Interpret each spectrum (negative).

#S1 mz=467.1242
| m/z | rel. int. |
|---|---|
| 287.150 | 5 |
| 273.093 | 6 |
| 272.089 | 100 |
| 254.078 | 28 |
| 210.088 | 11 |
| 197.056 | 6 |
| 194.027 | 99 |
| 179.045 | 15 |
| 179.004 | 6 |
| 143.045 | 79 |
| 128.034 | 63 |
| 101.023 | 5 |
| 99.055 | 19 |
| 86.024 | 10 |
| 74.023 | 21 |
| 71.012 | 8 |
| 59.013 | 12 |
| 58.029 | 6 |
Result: Ion formula probably C19H23N4O8S-. CE 27.5.
Peak formulas, by exact mass: m/z 194.027 C9H8NO2S- | m/z 197.056 C8H9N2O4- | m/z 210.088 C9H12N3O3- | m/z 254.078 C10H12N3O5- | m/z 272.089 C10H14N3O6-

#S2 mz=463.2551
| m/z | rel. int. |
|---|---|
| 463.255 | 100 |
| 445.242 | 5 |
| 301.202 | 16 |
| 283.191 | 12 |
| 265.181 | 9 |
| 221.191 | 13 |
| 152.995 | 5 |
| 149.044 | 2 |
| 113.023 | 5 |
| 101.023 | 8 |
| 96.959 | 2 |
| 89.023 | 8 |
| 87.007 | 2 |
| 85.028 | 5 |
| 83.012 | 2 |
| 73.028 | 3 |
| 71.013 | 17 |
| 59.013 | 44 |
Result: Mass differences fit C6H10O5 to 301.202, C6H12O6 to 283.191. Formula candidates: C23H35N4O6- (score 0.09, explains 80%). CE 27.5.

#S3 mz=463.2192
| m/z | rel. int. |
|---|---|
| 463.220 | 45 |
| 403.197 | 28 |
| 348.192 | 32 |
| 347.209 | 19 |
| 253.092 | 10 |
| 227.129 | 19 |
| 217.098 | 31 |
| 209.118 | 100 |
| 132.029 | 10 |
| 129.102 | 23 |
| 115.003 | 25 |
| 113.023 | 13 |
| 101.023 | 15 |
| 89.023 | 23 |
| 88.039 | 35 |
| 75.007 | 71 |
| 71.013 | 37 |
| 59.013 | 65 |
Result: Ion formula probably C21H35O11-. CE 27.5.

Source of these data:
Source given for the study: Portulaca oleracea
Acquired on: Q Exactive
Project: Reference metabolome of Portulaca oleracea, several tissues, redundant spectra removed
